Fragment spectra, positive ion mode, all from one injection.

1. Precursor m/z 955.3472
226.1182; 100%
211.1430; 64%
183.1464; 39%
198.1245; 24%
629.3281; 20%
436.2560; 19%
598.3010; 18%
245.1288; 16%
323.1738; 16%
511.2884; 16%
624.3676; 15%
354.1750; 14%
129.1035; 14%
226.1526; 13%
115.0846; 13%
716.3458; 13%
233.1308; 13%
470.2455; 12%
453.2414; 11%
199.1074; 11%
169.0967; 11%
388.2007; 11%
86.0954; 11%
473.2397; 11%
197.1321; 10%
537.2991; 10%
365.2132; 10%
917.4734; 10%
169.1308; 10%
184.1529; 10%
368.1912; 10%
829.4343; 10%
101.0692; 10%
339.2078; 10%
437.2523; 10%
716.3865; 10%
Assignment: Small ions: 169.0967 C8H13N2O2+, 86.0954 C5H12N+. No formula scored well. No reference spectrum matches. Elutes at 5.1 min.

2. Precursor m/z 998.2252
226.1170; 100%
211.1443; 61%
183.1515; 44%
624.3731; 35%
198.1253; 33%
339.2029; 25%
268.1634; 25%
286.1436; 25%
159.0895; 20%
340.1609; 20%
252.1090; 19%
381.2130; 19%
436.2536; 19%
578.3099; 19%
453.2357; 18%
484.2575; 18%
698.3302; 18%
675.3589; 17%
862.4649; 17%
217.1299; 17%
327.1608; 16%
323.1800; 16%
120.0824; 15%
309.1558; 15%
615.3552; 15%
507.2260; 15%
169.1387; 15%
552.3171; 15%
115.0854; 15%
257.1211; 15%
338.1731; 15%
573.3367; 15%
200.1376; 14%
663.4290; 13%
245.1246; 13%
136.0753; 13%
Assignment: Small ions: 136.0753 C8H10NO+, 115.0854 C5H11N2O+. No formula scored well. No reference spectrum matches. Elutes at 5.2 min.

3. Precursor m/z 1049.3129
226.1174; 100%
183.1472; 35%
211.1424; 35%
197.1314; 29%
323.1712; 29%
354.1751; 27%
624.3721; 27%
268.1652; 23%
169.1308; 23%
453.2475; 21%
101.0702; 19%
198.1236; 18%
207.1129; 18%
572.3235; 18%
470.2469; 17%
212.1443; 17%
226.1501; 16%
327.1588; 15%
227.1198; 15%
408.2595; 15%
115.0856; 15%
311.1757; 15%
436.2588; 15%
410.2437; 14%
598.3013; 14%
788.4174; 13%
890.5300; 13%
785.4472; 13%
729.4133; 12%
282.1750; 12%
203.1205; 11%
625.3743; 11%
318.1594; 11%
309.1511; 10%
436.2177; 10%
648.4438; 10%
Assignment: Small ions: 115.0856 C5H11N2O+, 101.0702 C4H9N2O+. No formula scored well. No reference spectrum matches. Elutes at 5.3 min.

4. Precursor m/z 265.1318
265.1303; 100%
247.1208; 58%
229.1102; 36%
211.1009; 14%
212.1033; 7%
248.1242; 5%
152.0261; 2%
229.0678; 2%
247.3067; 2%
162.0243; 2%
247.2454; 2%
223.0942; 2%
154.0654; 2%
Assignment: Neutral losses: H2O to 247.1208, 2 H2O to 229.1102. Tentative formulas, best first: C10H22N2O4P+ (48% of fragment height). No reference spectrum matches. Elutes at 6.1 min.

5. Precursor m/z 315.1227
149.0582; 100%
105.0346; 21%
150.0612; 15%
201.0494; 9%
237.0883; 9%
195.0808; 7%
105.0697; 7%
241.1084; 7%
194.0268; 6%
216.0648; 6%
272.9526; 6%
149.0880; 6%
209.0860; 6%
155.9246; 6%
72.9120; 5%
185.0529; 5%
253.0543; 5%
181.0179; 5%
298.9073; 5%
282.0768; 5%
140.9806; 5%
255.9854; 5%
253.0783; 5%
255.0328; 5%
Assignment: Main product ions: 149.0582 C9H9O2+, 105.0697 C8H9+. Tentatively Diethylene glycol dibenzoate, O=C(OCCOCCOC(=O)c1ccccc1)c1ccccc1 (C18H18O5, [M+H]+). Elutes at 4.8 min.
Structure candidates for C18H18O5 [M+H]+, most likely first: 0.60 Diethylene glycol dibenzoate, O=C(OCCOCCOC(=O)c1ccccc1)c1ccccc1; 0.40 something else

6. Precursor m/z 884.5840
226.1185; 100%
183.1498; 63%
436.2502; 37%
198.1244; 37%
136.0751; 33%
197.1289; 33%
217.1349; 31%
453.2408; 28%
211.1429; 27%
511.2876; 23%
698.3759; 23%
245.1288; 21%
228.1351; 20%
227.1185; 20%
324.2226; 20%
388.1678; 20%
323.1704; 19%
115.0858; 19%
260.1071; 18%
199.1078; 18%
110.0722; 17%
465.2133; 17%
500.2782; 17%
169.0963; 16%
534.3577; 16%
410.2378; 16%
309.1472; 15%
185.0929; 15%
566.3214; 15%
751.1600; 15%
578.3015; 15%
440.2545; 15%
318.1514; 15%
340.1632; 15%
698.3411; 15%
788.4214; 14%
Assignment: Small ions: 115.0858 C5H11N2O+. No formula scored well. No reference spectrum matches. Elutes at 5.1 min.

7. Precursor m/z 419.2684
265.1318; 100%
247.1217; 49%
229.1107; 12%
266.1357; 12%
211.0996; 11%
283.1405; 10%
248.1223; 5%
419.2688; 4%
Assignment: Tentative formulas, best first: C19H39N4O4S+ (68% of fragment height). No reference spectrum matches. Elutes at 6.1 min.

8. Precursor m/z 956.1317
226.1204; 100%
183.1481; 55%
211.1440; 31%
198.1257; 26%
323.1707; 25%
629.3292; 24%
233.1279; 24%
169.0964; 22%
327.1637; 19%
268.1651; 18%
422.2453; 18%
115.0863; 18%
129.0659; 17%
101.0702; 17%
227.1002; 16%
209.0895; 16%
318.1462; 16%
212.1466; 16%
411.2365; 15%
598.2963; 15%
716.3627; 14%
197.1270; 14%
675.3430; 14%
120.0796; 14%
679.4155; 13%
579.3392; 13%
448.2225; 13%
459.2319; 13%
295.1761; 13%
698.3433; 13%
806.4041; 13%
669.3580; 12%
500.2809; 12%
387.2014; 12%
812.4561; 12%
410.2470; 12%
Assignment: Small ions: 120.0796 C8H10N+, 115.0863 C5H11N2O+, 101.0702 C4H9N2O+. No formula scored well. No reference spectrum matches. Elutes at 5.1 min.

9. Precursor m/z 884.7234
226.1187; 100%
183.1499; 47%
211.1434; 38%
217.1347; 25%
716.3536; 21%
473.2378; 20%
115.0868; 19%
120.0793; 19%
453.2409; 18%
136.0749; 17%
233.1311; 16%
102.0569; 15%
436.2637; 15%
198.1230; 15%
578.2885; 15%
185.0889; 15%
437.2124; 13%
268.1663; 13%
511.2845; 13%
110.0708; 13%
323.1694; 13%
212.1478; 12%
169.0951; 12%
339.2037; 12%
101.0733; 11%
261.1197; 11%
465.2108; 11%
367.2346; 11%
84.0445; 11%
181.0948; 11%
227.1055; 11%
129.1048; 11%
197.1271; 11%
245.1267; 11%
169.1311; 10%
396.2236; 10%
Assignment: Small ions: 115.0868 C5H11N2O+, 110.0708 C5H8N3+, 84.0445 C4H6NO+. No formula scored well. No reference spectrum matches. Elutes at 5.0 min.

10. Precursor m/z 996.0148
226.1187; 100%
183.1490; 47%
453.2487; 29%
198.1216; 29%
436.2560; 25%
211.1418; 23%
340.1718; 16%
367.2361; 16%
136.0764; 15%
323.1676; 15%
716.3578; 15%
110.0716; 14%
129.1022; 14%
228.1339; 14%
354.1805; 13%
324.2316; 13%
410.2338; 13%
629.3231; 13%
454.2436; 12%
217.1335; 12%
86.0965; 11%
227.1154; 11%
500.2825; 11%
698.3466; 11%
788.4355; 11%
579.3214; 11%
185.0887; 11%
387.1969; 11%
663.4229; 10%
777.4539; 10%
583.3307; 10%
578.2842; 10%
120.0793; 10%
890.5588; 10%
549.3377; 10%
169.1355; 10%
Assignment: Small ions: 129.1022 C6H13N2O+, 86.0965 C5H12N+. No formula scored well. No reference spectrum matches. Elutes at 5.0 min.

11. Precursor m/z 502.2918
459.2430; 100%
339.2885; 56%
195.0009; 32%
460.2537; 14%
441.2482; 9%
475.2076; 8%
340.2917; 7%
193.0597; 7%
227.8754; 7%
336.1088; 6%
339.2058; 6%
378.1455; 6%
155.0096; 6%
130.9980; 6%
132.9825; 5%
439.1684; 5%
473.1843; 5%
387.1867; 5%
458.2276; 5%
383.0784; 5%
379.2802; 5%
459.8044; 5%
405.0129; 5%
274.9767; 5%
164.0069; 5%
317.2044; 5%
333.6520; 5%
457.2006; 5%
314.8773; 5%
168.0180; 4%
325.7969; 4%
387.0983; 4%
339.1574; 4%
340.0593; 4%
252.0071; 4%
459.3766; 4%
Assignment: Assigned ions: 458.2276 C20H38NNaO7P+, 339.2885 C21H39O3+, 339.2058 C17H33NaO3P+, 193.0597 C5H15NaO4P+. The ion is C23H46NNaO7P+. Elutes at 6.7 min.

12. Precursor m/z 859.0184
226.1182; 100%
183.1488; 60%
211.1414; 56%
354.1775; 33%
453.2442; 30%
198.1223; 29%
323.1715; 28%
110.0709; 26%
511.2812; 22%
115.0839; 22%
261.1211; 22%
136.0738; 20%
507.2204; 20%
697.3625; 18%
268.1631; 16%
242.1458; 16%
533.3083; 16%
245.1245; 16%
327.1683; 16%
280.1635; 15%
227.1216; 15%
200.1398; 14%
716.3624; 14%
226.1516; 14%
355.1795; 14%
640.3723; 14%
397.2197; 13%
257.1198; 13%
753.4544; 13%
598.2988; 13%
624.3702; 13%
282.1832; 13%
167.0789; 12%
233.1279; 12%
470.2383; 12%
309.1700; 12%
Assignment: Small ions: 110.0709 C5H8N3+. No formula scored well. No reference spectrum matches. Elutes at 5.1 min.

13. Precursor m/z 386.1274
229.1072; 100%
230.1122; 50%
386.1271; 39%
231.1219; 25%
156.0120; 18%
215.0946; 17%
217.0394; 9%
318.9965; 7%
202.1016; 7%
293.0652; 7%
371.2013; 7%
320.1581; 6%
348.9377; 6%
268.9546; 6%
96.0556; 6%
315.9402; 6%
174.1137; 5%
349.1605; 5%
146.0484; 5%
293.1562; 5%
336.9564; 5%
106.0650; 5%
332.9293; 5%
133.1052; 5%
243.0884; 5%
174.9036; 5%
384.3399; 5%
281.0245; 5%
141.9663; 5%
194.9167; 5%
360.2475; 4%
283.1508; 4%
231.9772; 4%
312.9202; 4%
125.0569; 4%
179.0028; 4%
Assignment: Main product ions: 231.1219 C12H15N4O+, 229.1072 C12H13N4O+. Ion C18H20N5O3S+, likely [M+H]+ of C18H19N5O3S; structure open. Elutes at 5.3 min.
Structure candidates for C18H19N5O3S [M+H]+, most likely first: 0.20 COc1ccc(C)c(Nc2nccnc2NS(=O)(=O)c2cccc(N)c2)c1; 0.80 something else

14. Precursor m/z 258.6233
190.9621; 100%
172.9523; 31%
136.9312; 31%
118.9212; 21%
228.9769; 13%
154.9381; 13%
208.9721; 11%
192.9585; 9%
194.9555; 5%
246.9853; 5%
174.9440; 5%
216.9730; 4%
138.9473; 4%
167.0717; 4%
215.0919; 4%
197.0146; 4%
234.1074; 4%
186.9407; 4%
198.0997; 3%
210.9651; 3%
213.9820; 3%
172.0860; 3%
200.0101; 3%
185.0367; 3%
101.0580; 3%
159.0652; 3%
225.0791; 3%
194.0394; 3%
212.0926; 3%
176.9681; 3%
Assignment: Likely inorganic or metal-containing ion. Elutes at 6.3 min.

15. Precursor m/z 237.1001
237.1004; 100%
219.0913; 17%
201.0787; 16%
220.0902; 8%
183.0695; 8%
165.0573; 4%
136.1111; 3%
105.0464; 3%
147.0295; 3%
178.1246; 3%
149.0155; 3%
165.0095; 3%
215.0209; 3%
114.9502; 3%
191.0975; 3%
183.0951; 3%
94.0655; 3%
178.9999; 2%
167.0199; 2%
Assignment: Neutral losses: 2 H2O to 201.0787. Small ions: 94.0655 C6H8N+. No formula scored well. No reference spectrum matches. Elutes at 5.1 min.

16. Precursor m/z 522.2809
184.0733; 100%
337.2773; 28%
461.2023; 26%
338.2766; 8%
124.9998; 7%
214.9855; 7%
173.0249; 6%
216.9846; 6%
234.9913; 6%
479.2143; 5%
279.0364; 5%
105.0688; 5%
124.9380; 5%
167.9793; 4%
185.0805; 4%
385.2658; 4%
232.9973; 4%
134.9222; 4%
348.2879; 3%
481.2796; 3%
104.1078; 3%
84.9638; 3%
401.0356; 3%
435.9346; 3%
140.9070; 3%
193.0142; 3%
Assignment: Tentative composition C24H45NO9P+. A better scan would help confirm this. Elutes at 6.3 min.

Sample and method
Organism or sample type: Homo sapiens
Instrument: maXis
Clinical group: healthy
Extract: methanol-water (4:1)
Material: breast milk
Method: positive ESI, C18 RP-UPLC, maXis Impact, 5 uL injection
Tags: breast milk, GNPS, SEED CMI
